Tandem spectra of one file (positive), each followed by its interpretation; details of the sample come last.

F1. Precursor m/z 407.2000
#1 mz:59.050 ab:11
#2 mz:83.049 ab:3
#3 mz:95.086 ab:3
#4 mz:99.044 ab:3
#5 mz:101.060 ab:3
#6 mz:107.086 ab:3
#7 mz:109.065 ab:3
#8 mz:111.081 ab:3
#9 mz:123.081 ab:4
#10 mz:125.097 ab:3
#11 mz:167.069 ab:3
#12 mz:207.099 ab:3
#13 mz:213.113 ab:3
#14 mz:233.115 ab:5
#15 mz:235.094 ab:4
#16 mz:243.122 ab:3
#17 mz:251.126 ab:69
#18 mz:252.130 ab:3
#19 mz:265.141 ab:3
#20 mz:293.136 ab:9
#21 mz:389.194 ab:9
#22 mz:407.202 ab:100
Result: By mass alone: 59.050 C3H7O+. RT 194 s.

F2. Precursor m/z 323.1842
#1 mz:71.050 ab:8 C4H7O+
#2 mz:93.070 ab:9 C7H9+
#3 mz:95.049 ab:11 C6H7O+
#4 mz:95.086 ab:11 C7H11+
#5 mz:99.044 ab:17 C5H7O2+
#6 mz:107.086 ab:11 C8H11+
#7 mz:109.065 ab:14 C7H9O+
#8 mz:121.065 ab:8 C8H9O+
#9 mz:121.101 ab:9
#10 mz:123.081 ab:10
#11 mz:125.097 ab:10
#12 mz:135.081 ab:11 C9H11O+
#13 mz:137.097 ab:11 C9H13O+
#14 mz:149.096 ab:12 C10H13O+
#15 mz:153.091 ab:12 C9H13O2+
#16 mz:165.091 ab:11 C10H13O2+
#17 mz:249.147 ab:37 C13H22NaO3+
#18 mz:259.085 ab:19
#19 mz:277.096 ab:20
#20 mz:287.162 ab:14
#21 mz:305.173 ab:19 C16H26NaO4+
#22 mz:323.182 ab:100 C16H28NaO5+ precursor
Result: Ion formula probably C16H28NaO5+. A better scan would help confirm this. RT 194 s.

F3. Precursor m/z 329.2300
#1 mz:71.050 ab:26 C4H7O+
#2 mz:81.070 ab:22 C6H9+
#3 mz:85.065 ab:26 C5H9O+
#4 mz:95.086 ab:30 C7H11+
#5 mz:99.044 ab:25 C5H7O2+
#6 mz:107.086 ab:34 C8H11+
#7 mz:109.102 ab:24 C8H13+
#8 mz:121.101 ab:22
#9 mz:123.081 ab:58
#10 mz:125.096 ab:32
#11 mz:127.076 ab:29 C7H11O2+
#12 mz:127.112 ab:50 C8H15O+
#13 mz:141.091 ab:27 C8H13O2+
#14 mz:155.107 ab:58 C9H15O2+
#15 mz:169.086 ab:35 C9H13O3+
#16 mz:189.128 ab:52
#17 mz:193.159 ab:31 C13H21O+
#18 mz:211.170 ab:46 C13H23O2+
#19 mz:275.200 ab:49 C18H27O2+
#20 mz:293.211 ab:29 C18H29O3+
#21 mz:311.221 ab:22 C18H31O4+
#22 mz:315.086 ab:100
Result: Ion C18H33O5+, likely [M+H]+ of C18H32O5; structure open. RT 195 s.

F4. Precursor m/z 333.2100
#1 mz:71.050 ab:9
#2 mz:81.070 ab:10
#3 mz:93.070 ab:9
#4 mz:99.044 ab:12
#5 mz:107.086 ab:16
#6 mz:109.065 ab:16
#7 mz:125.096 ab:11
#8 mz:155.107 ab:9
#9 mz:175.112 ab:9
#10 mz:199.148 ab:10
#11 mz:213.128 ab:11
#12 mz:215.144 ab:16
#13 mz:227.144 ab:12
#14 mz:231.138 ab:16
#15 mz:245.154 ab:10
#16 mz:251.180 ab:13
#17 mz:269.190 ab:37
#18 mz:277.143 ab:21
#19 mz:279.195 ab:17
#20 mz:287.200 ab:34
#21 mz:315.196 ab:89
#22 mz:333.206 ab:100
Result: By mass alone: 107.086 C8H11+, 93.070 C7H9+, 81.070 C6H9+, 71.050 C4H7O+. RT 196 s.

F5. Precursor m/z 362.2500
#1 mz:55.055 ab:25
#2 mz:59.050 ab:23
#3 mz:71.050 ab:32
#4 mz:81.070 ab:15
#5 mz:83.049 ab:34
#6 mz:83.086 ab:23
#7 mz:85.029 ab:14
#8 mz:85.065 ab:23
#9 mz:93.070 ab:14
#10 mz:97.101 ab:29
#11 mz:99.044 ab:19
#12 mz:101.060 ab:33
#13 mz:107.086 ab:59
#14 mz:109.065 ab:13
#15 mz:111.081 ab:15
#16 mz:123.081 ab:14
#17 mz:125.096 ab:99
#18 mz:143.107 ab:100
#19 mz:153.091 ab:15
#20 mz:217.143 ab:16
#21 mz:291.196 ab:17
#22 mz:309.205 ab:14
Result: By mass alone: 109.065 C7H9O+, 107.086 C8H11+, 97.101 C7H13+, 93.070 C7H9+, 85.029 C4H5O2+, 83.086 C6H11+, 83.049 C5H7O+, 81.070 C6H9+, 71.050 C4H7O+, 59.050 C3H7O+, 55.055 C4H7+. RT 196 s.

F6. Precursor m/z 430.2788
#1 mz:71.050 ab:26 C4H7O+
#2 mz:93.070 ab:25 C7H9+
#3 mz:95.049 ab:19 C6H7O+
#4 mz:95.086 ab:22 C7H11+
#5 mz:99.044 ab:100 C5H7O2+
#6 mz:107.086 ab:21 C8H11+
#7 mz:109.065 ab:59 C7H9O+
#8 mz:121.101 ab:19
#9 mz:123.081 ab:34
#10 mz:125.060 ab:22 C7H9O2+
#11 mz:125.096 ab:26
#12 mz:127.076 ab:40 C7H11O2+
#13 mz:137.096 ab:28 C9H13O+
#14 mz:149.096 ab:18 C10H13O+
#15 mz:154.123 ab:22 C9H16NO+
#16 mz:155.107 ab:23 C9H15O2+
#17 mz:165.091 ab:62 C10H13O2+
#18 mz:167.107 ab:20 C10H15O2+
#19 mz:183.102 ab:57 C10H15O3+
#20 mz:349.202 ab:34 C20H29O5+
#21 mz:367.212 ab:30 C20H31O6+
#22 mz:377.233 ab:21 C22H33O5+
Result: Ion formula C22H40NO7+; adduct and structure open. A better scan would help confirm this. RT 197 s.

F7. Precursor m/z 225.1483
#1 mz:71.050 ab:38 C4H7O+
#2 mz:81.070 ab:34 C6H9+
#3 mz:84.960 ab:53
#4 mz:85.065 ab:78 C5H9O+
#5 mz:95.086 ab:30 C7H11+
#6 mz:99.044 ab:49 C5H7O2+
#7 mz:105.070 ab:24 C8H9+
#8 mz:107.086 ab:53 C8H11+
#9 mz:109.065 ab:41 C7H9O+
#10 mz:121.101 ab:25
#11 mz:123.081 ab:59
#12 mz:125.096 ab:23
#13 mz:133.101 ab:27
#14 mz:140.083 ab:23
#15 mz:143.997 ab:26
#16 mz:149.097 ab:47 C10H13O+
#17 mz:155.107 ab:71 C9H15O2+
#18 mz:162.008 ab:82
#19 mz:184.093 ab:56
#20 mz:193.099 ab:36
#21 mz:207.138 ab:68 C13H19O2+
#22 mz:225.149 ab:100 C13H21O3+ precursor
Result: Ion formula C13H21O3+; adduct and structure open. RT 197 s.

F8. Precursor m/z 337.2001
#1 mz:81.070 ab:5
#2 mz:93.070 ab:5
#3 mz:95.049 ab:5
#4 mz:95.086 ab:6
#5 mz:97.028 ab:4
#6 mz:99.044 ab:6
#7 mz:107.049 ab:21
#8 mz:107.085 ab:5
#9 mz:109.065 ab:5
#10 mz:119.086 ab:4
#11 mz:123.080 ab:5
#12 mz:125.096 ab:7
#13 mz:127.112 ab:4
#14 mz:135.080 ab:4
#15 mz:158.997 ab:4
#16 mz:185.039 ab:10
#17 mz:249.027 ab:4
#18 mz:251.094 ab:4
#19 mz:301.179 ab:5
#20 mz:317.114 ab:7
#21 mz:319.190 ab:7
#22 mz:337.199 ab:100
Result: Formula candidates: C19H29O5+ (score 0.88, explains 86%). Under C19H29O5+: fragments: 319.190 C19H27O4+, 301.179 C19H25O3+, 135.080 C9H11O+, 127.112 C8H15O+, 119.086 C9H11+, 109.065 C7H9O+, 107.085 C8H11+, 107.049 C7H7O+, 99.044 C5H7O2+, 97.028 C5H5O2+, 95.086 C7H11+, 95.049 C6H7O+, 93.070 C7H9+, 81.070 C6H9+. Mass differences fit H2O to 319.190, 2 H2O to 301.179. RT 197 s.

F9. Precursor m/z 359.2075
#1 mz:55.055 ab:45 C4H7+
#2 mz:69.070 ab:52 C5H9+
#3 mz:71.050 ab:26 C4H7O+
#4 mz:79.055 ab:20 C6H7+
#5 mz:81.070 ab:21 C6H9+
#6 mz:83.086 ab:100 C6H11+
#7 mz:93.070 ab:25 C7H9+
#8 mz:97.065 ab:26 C6H9O+
#9 mz:97.101 ab:41 C7H13+
#10 mz:99.044 ab:40 C5H7O2+
#11 mz:101.060 ab:40 C5H9O2+
#12 mz:107.086 ab:31 C8H11+
#13 mz:111.081 ab:56 C7H11O+
#14 mz:125.060 ab:26 C7H9O2+
#15 mz:125.096 ab:48
#16 mz:143.071 ab:75 C7H11O3+
#17 mz:161.081 ab:22 C7H13O4+
#18 mz:175.097 ab:32 C8H15O4+
#19 mz:209.117 ab:39 C12H17O3+
#20 mz:231.123 ab:23 C11H19O5+
#21 mz:295.190 ab:28 C17H27O4+
#22 mz:359.208 ab:25 C18H31O7+ precursor
Result: Ion C18H31O7+, likely [M+H]+ of C18H30O7; structure open. A better scan would help confirm this. RT 198 s.

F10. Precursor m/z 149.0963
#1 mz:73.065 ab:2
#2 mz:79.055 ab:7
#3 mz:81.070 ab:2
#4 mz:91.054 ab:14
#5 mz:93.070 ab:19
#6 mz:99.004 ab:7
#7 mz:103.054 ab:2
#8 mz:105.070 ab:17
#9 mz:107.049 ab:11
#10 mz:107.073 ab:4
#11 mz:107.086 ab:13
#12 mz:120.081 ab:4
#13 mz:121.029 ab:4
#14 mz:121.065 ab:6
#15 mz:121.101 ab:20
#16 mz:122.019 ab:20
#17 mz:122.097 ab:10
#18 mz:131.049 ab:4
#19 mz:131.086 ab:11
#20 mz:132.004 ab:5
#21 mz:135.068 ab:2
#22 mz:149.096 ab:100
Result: Mass differences fit H2O to 131.086, C2H4 to 121.065, C2H2O to 107.086, C3H6 to 107.049. By mass alone: 131.086 C10H11+, 120.081 C8H10N+, 107.086 C8H11+, 105.070 C8H9+, 103.054 C8H7+, 93.070 C7H9+, 91.054 C7H7+, 81.070 C6H9+, 79.055 C6H7+. Possible markers: 120.081 (phenylalanine immonium), 91.054 (benzyl or tropylium). RT 198 s.

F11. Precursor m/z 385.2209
#1 mz:59.050 ab:10 C3H7O+
#2 mz:81.070 ab:7 C6H9+
#3 mz:83.049 ab:6 C5H7O+
#4 mz:93.070 ab:6 C7H9+
#5 mz:95.049 ab:5 C6H7O+
#6 mz:95.086 ab:7 C7H11+
#7 mz:97.065 ab:5 C6H9O+
#8 mz:99.044 ab:13 C5H7O2+
#9 mz:107.086 ab:7 C8H11+
#10 mz:109.065 ab:6 C7H9O+
#11 mz:109.102 ab:6 C8H13+
#12 mz:111.081 ab:6 C7H11O+
#13 mz:123.081 ab:7
#14 mz:125.060 ab:5 C7H9O2+
#15 mz:125.096 ab:7
#16 mz:127.075 ab:6 C7H11O2+
#17 mz:137.096 ab:5 C9H13O+
#18 mz:149.096 ab:5 C10H13O+
#19 mz:165.091 ab:7 C10H13O2+
#20 mz:167.106 ab:5 C10H15O2+
#21 mz:183.102 ab:8 C10H15O3+
#22 mz:385.221 ab:100 C20H33O7+ precursor
Result: Ion formula probably C20H33O7+. Another ion of the same compound would help confirm this. RT 200 s.

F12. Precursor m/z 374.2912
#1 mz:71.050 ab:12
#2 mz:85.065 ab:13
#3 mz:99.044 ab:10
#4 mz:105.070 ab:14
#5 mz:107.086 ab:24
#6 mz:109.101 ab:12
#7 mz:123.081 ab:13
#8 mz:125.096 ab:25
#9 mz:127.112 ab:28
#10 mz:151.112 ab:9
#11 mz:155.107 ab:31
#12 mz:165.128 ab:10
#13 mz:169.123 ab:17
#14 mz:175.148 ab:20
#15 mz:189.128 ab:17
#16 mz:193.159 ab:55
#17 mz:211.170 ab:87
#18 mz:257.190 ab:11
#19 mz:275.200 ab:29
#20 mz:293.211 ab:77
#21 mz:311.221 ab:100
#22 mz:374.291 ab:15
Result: Formula candidates: C20H40NO5+ (score 0.61, explains 100%). Under C20H40NO5+: assigned ions: 311.221 C18H31O4+, 293.211 C18H29O3+, 275.200 C18H27O2+, 257.190 C18H25O+, 211.170 C13H23O2+, 193.159 C13H21O+, 189.128 C13H17O+, 175.148 C13H19+, 169.123 C10H17O2+, 165.128 C11H17O+, 155.107 C9H15O2+, 151.112 C10H15O+, 127.112 C8H15O+, 109.101 C8H13+, 107.086 C8H11+, 105.070 C8H9+, 99.044 C5H7O2+, 85.065 C5H9O+, 71.050 C4H7O+. RT 200 s.

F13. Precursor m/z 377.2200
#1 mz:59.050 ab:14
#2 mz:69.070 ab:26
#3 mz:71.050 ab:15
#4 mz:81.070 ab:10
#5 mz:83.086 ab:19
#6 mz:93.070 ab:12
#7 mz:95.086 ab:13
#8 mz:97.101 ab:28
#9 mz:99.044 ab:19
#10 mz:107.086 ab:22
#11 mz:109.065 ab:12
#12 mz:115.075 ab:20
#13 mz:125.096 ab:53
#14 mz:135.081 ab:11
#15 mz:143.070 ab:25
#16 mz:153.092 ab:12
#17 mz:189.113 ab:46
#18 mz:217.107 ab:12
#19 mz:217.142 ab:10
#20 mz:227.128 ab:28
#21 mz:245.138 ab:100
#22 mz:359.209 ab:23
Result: Formula candidates: C17H34N2O5P+ (score 0.63, explains 100%). If right, neutral C17H33N2O5P, [M+H]+. Under C17H34N2O5P+: fragment formulas: 359.209 C17H32N2O4P+, 153.092 C9H13O2+, 135.081 C9H11O+, 115.075 C6H11O2+, 109.065 C7H9O+, 107.086 C8H11+, 99.044 C5H7O2+, 97.101 C7H13+, 95.086 C7H11+, 93.070 C7H9+, 83.086 C6H11+, 81.070 C6H9+, 71.050 C4H7O+, 69.070 C5H9+, 59.050 C3H7O+. Mass differences fit H2O to 359.209. RT 200 s.

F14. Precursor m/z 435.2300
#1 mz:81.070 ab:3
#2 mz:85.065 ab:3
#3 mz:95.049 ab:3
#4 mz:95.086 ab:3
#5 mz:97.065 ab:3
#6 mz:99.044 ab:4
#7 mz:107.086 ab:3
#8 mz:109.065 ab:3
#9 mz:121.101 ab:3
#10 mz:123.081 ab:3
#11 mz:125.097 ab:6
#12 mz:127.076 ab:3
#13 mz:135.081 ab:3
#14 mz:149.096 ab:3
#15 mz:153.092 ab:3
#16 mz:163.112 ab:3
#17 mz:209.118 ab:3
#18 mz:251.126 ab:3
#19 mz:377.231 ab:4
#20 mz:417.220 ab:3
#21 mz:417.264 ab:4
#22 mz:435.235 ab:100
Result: Formula candidates: C24H36O5P+ (score 0.36, explains 90%). Mass differences fit H2O to 417.220. By mass alone: 107.086 C8H11+, 95.086 C7H11+, 95.049 C6H7O+, 85.065 C5H9O+, 81.070 C6H9+. RT 200 s.

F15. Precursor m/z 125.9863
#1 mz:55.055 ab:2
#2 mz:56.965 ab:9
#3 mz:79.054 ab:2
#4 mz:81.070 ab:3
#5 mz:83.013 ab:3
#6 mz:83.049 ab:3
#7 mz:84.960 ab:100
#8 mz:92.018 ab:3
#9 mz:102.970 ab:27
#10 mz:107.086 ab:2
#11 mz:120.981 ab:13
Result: Probably not a sample metabolite as such: calcium adduct ion, CaC3H4NO2+. RT 201 s.

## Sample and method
Species: Homo sapiens
Acquired on: Q Exactive
Run details: extract: ethanol-water (9:1); method: C18 positive ESI, Q Exactive; clinical group: healthy; material: vagina
Project: Amerindians UrbanizationGradient
Keywords: feces, urine, skin, urban
